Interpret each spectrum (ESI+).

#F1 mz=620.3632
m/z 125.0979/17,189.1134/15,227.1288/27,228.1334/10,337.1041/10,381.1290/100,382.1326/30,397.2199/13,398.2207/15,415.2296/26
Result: Ion formula probably C30H54NO12+. A better scan would help confirm this. Observed at 371 s.

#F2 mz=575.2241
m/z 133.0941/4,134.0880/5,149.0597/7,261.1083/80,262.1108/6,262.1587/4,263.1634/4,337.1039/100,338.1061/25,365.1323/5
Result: Ion formula probably C31H36NaO9+. Observed at 397 s.
Assigned peaks: 149.0597 = C9H9O2+; 261.1083 = C13H18NaO4+; 337.1039 = C18H18NaO5+

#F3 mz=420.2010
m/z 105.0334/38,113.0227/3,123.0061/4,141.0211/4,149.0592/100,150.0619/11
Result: [M+NH4]+ of C22H26O7, probably 2-[2-[2-(2-benzoyloxyethoxy)ethoxy]ethoxy]ethyl benzoate, O=C(OCCOCCOCCOCCOC(=O)c1ccccc1)c1ccccc1. Observed at 381 s.
Ranked candidates for C22H26O7 [M+NH4]+: 0.75 2-[2-[2-(2-benzoyloxyethoxy)ethoxy]ethoxy]ethyl benzoate, O=C(OCCOCCOCCOCCOC(=O)c1ccccc1)c1ccccc1; 0.25 not listed
Assigned peaks: 105.0334 = C7H5O+ benzoyl; 149.0592 = C9H9O2+

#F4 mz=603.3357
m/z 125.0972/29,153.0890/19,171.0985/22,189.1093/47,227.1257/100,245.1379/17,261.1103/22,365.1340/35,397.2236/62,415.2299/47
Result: Ion formula probably C30H51O12+. A better scan would help confirm this. Observed at 371 s.

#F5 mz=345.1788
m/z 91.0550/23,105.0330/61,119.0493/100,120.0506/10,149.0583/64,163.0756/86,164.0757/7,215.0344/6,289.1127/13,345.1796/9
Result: C15H31NaO5P+; most likely C15H31O5P as [M+Na]+. No structure assigned. Another ion of the same compound would help confirm this. Observed at 404 s.
Assigned peaks: 105.0330 = C7H5O+; 119.0493 = C8H7O+; 149.0583 = C9H9O2+ (loss of C6H22NaO3P); 163.0756 = C10H11O2+ (loss of C5H20NaO3P); 345.1796 = C15H31NaO5P+ precursor

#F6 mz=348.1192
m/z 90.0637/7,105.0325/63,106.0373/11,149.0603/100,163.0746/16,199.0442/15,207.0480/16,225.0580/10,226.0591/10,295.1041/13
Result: Ion formula probably C19H19NNaO4+. Observed at 385 s.

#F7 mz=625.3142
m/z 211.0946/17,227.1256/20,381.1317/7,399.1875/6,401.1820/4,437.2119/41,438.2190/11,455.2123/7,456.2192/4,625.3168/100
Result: Ion formula probably C30H50NaO12+. Observed at 370 s.
Assigned peaks: 211.0946 = C9H16NaO4+; 227.1256 = C10H20NaO4+; 437.2119 = C21H34NaO8+ (loss of C9H16O4); 438.2190 = C21H35NaO8+•; 455.2123 = C19H35O12+ (loss of C11H15Na); 625.3168 = C30H50NaO12+ precursor

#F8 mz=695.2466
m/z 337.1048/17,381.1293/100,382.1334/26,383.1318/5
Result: Tentative formulas, best first: C28H43N2O18+, score 0.09. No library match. Observed at 373 s.

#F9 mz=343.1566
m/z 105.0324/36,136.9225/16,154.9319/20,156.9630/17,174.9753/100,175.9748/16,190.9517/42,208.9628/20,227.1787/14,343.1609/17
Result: Formula: undetermined. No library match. Observed at 378 s.

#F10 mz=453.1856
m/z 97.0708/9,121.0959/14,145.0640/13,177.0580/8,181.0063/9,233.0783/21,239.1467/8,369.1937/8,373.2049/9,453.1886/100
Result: Ion formula probably C24H30NaO7+. Another ion of the same compound would help confirm this. Observed at 377 s.

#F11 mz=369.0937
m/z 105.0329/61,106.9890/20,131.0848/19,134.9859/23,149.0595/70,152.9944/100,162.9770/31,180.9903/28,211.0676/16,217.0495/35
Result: Ion formula probably C18H18NaO7+. Observed at 364 s.
Assigned peaks: 105.0329 = C7H5O+; 131.0848 = C10H11+; 149.0595 = C9H9O2+; 217.0495 = C12H9O4+ (loss of C6H9NaO3)

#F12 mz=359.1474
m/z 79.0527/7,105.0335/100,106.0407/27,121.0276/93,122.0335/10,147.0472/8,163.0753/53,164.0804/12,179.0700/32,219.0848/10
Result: C20H23O6+; most likely C20H22O6 as [M+H]+. No structure assigned. Likely class: Benzene and substituted derivatives. Observed at 375 s.
Assigned peaks: 105.0335 = C7H5O+; 106.0407 = C7H6O+•; 121.0276 = C7H5O2+; 163.0753 = C10H11O2+ (loss of C10H12O4); 179.0700 = C10H11O3+ (loss of C10H12O3); 219.0848 = C9H15O6+ (loss of C11H8)

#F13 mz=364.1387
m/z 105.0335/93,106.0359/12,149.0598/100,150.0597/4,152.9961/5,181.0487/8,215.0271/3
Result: Ion formula probably C18H22NO7+. Another ion of the same compound would help confirm this. Observed at 364 s.
Assigned peaks: 105.0335 = C7H5O+; 149.0598 = C9H9O2+; 181.0487 = C9H9O4+ (loss of C9H13NO3)

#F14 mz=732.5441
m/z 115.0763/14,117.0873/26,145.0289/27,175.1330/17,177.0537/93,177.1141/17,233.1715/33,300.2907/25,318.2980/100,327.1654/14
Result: Ion formula probably C36H78NO13+. Observed at 370 s.
Assigned peaks: 145.0289 = C9H5O2+; 175.1330 = C9H19O3+; 177.0537 = C10H9O3+; 177.1141 = C11H15NO+•; 318.2980 = C18H40NO3+; 327.1654 = C13H27O9+

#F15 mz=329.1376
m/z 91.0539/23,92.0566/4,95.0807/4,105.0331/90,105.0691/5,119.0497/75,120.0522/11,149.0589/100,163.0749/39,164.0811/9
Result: C19H21O5+; most likely C19H20O5 as [M+H]+. No structure assigned. A better scan would help confirm this. Observed at 403 s.
Assigned peaks: 91.0539 = C7H7+; 105.0331 = C7H5O+; 105.0691 = C8H9+; 119.0497 = C8H7O+; 149.0589 = C9H9O2+ (loss of C10H12O3); 163.0749 = C10H11O2+ (loss of C9H10O3)

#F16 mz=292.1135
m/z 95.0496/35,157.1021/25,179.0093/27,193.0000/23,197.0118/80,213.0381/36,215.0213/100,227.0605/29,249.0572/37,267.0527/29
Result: Small ions: 95.0496 C6H7O+. Formula: undetermined. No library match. Observed at 399 s.

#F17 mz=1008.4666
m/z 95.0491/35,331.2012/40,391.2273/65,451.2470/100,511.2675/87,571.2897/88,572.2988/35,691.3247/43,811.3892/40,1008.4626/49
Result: Ion formula probably C46H74NO23+. Another ion of the same compound would help confirm this. Observed at 375 s.
Assigned peaks: 95.0491 = C6H7O+; 391.2273 = C26H31O3+; 451.2470 = C28H35O5+; 511.2675 = C30H39O7+; 571.2897 = C32H43O9+; 572.2988 = C32H44O9+•; 1008.4626 = C46H74NO23+ precursor

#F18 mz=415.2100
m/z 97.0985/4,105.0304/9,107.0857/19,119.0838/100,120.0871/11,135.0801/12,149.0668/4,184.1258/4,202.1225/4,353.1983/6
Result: C24H31O6+; most likely C24H30O6 as [M+H]+. No structure assigned. Some main peaks are unassigned, so the spectrum may be mixed. Observed at 365 s.

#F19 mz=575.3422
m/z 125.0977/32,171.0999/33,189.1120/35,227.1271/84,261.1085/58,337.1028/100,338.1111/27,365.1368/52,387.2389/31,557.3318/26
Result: Ion formula probably C29H51O11+. Some main peaks are unassigned, so the spectrum may be mixed. Observed at 362 s.

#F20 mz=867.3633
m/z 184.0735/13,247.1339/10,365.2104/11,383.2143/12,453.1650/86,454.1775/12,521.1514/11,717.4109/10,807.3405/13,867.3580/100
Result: Precursor loses C2H4O2 to 807.3405. Formula: undetermined. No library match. Observed at 366 s.

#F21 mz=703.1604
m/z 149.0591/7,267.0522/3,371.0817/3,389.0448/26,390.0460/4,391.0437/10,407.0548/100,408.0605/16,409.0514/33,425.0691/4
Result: Tentative formulas, best first: C28H32FN2O18+, score 0.87; C28H35N2O17S+, score 0.11. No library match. Observed at 386 s.

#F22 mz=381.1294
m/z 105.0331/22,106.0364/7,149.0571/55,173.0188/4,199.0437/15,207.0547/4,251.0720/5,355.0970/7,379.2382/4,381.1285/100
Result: [M+Na]+ of C20H22O6, probably Triethylene glycol dibenzoate, O=C(OCCOCCOCCOC(=O)c1ccccc1)c1ccccc1. Observed at 386 s.
Ranked candidates for C20H22O6 [M+Na]+: 0.83 Triethylene glycol dibenzoate, O=C(OCCOCCOCCOC(=O)c1ccccc1)c1ccccc1; 0.17 not listed
Assigned peaks: 105.0331 = C7H5O+ benzoyl; 149.0571 = C7H10NaO2+; 381.1285 = C20H22NaO6+ precursor

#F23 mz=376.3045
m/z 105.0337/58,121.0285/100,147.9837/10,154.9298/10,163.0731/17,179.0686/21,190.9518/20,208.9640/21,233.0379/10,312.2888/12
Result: Ion formula probably C20H42NO5+. Observed at 377 s.
Assigned peaks: 105.0337 = C7H5O+; 121.0285 = C7H5O2+; 312.2888 = C19H38NO2+ (loss of CH2O2 + H2O)

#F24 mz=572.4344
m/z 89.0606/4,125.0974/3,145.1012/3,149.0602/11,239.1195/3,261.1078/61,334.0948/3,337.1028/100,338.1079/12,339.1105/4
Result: Ion formula probably C28H62NO10+. This spectrum alone may not be enough to confirm it. Some main peaks are unassigned, so the spectrum may be mixed. Observed at 390 s.

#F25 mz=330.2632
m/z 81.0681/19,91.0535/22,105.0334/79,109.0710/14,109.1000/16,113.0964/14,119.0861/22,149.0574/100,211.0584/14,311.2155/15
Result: Ion formula probably C18H36NO4+. Some main peaks are unassigned, so the spectrum may be mixed. Observed at 376 s.

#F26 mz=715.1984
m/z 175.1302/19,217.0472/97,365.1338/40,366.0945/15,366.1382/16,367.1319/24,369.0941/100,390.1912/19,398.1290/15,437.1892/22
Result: Ion formula probably C36H36NaO14+. Observed at 366 s.
Assigned peaks: 217.0472 = C10H10NaO4+; 365.1338 = C20H22NaO5+; 366.0945 = C17H18O9+•; 367.1319 = C25H19O3+; 437.1892 = C33H25O+

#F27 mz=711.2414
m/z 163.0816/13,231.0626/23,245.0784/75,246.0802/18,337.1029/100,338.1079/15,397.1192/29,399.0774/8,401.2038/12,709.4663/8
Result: Ion formula probably C38H40NaO12+. A better scan would help confirm this. Observed at 401 s.
Assigned peaks: 231.0626 = C11H12NaO4+; 245.0784 = C12H14NaO4+; 337.1029 = C18H18NaO5+; 397.1192 = C27H18NaO2+

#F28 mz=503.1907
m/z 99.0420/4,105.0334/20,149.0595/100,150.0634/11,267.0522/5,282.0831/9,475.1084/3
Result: C26H31O10+; most likely C26H30O10 as [M+H]+. No structure assigned. Observed at 393 s.
Ranked candidates for C26H30O10 [M+H]+: 0.15 O=C(CCC(=O)OCCOCCOC(=O)c1ccccc1)OCCOCCOC(=O)c1ccccc1 (in silico); 0.85 not listed
Assigned peaks: 105.0334 = C7H5O+; 149.0595 = C9H9O2+

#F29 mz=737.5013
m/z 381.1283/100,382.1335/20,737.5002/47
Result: Ion formula probably C36H74NaO13+. Another ion of the same compound would help confirm this. Observed at 371 s.

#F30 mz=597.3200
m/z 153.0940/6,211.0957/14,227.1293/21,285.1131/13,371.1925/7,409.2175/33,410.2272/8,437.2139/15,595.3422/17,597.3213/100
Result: Ion formula probably C29H50NaO11+. A better scan would help confirm this. Observed at 363 s.

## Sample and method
Source: Homo sapiens
Mass spectrometer: maXis
Study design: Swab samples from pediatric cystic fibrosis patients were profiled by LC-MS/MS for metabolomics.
Method: maXis LC-MS/MS
Clinical group: pediatric cystic fibrosis
Dataset: Pediatric CF samples
Tags: Cystic fibrosis, pediatric
MassIVE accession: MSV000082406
